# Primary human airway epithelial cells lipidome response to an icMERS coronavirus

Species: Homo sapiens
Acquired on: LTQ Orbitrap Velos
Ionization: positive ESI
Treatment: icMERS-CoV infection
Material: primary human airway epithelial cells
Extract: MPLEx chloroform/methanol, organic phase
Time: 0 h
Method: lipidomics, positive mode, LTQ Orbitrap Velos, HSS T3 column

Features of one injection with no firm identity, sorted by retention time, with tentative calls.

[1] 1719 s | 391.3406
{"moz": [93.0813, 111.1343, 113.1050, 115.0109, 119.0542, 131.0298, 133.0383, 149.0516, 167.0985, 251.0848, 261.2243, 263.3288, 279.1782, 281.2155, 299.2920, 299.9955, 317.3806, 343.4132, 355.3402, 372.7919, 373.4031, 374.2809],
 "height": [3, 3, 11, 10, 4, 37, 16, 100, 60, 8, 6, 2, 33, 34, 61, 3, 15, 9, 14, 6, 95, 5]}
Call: Ion formula C22H47O5+; adduct and structure open. This scan alone may not settle the call. Much of the strong signal is not assigned to this ion.

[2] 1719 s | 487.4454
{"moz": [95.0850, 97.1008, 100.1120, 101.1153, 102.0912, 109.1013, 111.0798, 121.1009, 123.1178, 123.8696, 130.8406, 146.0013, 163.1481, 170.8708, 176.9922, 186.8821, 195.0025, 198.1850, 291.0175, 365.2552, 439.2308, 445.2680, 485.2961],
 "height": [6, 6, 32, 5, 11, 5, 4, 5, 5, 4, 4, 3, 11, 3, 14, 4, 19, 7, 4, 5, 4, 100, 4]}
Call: Low-mass fragments fit 163.1481 C12H19+, 102.0912 C5H12NO+, 100.1120 C6H14N+, 97.1008 C7H13+, 95.0850 C7H11+. No confident formula. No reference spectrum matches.

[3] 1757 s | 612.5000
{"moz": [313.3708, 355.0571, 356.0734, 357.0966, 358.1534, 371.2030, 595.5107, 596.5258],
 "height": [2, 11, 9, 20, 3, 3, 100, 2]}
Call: Ion formula C32H70NO9+; adduct and structure open. This scan alone may not settle the call. Much of the strong signal is not assigned to this ion.

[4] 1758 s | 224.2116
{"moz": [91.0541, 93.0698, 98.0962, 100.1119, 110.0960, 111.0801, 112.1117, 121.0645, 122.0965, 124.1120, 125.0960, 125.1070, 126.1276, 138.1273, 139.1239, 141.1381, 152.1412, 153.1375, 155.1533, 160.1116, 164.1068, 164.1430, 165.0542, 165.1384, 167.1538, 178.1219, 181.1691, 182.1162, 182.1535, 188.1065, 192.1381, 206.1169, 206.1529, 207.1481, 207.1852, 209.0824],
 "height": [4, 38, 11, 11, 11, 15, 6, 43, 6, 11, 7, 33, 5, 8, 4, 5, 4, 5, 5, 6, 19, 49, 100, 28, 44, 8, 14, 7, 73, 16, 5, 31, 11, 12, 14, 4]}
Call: Best ion formula, uncertain: C13H26N3+. This spectrum alone may not be enough to confirm it.

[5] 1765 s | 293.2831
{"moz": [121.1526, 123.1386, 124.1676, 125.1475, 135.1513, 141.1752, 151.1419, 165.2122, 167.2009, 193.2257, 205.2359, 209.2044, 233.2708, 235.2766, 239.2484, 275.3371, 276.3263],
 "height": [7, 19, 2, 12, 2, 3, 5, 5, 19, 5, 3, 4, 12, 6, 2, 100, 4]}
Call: Ion formula C20H37O+; adduct and structure open. This scan alone may not settle the call. Much of the strong signal is not assigned to this ion.

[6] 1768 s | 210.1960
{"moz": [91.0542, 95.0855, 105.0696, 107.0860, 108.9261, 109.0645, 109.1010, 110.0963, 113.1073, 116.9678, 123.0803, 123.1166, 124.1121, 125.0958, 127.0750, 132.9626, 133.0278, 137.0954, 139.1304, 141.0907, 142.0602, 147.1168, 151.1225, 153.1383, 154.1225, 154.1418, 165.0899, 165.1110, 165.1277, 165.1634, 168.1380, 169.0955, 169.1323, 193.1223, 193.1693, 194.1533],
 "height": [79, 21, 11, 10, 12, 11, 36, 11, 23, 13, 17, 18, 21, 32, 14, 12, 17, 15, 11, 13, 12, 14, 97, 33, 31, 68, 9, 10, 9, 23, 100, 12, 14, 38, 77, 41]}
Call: Ion formula C12H24N3+; adduct and structure open. This scan alone may not settle the call.

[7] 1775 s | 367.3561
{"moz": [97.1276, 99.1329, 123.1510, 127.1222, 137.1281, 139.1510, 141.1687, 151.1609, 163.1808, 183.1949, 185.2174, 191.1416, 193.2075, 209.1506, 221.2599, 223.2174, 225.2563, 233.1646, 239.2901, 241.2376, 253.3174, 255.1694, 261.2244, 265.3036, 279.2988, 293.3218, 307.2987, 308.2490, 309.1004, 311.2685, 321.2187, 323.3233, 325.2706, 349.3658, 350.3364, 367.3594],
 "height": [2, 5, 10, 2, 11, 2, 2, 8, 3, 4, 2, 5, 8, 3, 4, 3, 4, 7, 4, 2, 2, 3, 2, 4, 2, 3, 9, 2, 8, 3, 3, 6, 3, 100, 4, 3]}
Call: Best ion formula, uncertain: C24H47O2+. Much of the strong signal is not assigned to this ion.

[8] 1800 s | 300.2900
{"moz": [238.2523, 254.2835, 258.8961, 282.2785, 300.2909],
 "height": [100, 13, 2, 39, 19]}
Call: Likely formula C18H37NO2 ([M+H]+, ion C18H38NO2+).
Fragment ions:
- 238.2523: C16H32N+ (C2H6O2 lost)
- 254.2835: C17H36N+ (CH2O2 lost)
- 282.2785: C18H36NO+ (H2O lost)
- 300.2909: C18H38NO2+ (precursor)

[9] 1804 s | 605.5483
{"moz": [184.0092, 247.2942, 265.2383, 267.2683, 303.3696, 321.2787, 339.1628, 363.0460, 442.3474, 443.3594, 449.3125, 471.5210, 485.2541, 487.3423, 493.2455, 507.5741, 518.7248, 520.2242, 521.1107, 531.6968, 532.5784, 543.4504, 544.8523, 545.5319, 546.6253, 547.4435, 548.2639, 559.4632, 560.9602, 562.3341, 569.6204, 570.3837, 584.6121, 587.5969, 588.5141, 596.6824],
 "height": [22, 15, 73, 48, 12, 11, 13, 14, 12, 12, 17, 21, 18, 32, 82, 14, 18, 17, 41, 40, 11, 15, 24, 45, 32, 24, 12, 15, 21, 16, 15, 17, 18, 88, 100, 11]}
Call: Ion formula C39H73O4+; adduct and structure open. This scan alone may not settle the call.

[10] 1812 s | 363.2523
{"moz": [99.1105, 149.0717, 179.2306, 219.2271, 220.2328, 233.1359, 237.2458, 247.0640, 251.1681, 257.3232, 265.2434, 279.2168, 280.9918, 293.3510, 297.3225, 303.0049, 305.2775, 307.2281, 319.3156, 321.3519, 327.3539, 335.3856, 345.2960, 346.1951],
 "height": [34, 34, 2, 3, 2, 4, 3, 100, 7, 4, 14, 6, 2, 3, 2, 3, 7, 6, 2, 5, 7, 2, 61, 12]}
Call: Ion formula C22H35O4+; adduct and structure open. This scan alone may not settle the call. Much of the strong signal is not assigned to this ion.

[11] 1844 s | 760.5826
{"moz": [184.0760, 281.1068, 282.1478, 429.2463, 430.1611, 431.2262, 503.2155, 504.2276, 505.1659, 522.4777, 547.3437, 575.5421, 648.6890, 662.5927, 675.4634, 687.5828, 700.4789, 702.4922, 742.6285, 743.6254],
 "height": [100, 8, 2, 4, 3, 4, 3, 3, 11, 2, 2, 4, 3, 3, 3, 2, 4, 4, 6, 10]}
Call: Likely the lipid PC 34:1 (C42H82NO8P, [M+H]+).
Fragment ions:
- 184.0760: C12H10NO+

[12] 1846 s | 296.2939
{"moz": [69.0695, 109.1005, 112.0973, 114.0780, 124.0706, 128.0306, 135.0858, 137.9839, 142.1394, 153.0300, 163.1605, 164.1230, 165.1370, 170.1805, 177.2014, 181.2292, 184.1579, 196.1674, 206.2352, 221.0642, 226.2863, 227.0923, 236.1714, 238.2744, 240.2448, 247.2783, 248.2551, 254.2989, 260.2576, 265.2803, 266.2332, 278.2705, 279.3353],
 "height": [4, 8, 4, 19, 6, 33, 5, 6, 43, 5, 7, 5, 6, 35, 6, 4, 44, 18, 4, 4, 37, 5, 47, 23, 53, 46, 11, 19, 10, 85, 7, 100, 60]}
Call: Best ion formula, uncertain: C19H38NO+. Much of the strong signal is not assigned to this ion.

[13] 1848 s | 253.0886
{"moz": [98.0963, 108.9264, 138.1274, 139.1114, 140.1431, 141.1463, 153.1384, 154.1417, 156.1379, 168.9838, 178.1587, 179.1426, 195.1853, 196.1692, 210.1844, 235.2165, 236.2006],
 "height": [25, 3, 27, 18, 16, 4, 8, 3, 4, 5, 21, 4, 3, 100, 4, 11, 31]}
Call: Low-mass fragments fit 139.1114 C9H15O+. No confident formula. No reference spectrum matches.

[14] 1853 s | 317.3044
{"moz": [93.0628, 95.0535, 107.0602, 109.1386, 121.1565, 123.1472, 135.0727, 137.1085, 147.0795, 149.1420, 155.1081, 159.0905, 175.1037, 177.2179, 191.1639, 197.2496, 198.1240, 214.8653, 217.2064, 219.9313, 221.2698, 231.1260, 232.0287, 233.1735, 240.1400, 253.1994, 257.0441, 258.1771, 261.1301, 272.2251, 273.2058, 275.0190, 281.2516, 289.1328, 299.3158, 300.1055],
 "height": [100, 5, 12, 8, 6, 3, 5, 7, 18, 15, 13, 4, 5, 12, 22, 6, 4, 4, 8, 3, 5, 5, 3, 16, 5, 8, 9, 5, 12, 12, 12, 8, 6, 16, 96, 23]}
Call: Ion formula C19H41O3+; adduct and structure open. This scan alone may not settle the call. Much of the strong signal is not assigned to this ion.

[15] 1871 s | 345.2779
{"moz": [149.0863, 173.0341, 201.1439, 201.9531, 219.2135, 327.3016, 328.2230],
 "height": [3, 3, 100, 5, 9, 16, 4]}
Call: Ion formula C23H37O2+; adduct and structure open. This scan alone may not settle the call. Much of the strong signal is not assigned to this ion.

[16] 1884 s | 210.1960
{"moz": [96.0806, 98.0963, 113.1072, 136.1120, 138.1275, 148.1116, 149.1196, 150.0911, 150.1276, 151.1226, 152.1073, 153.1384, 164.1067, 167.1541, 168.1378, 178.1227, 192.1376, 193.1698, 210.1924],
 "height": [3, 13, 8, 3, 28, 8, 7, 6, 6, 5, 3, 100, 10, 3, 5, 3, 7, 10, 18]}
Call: Likely formula C12H23N3 ([M+H]+, ion C12H24N3+).
Fragment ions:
- 98.0963: C6H12N+ (C6H12N2 lost)
- 113.1072: C6H13N2+ (C6H11N lost)
- 138.1275: C9H16N+ (C3H8N2 lost)
- 150.1276: C10H16N+ (C2H8N2 lost)
- 151.1226: C9H15N2+ (C3H9N lost)
- 153.1384: C9H17N2+ (C3H7N lost)
- 193.1698: C12H21N2+ (NH3 lost)
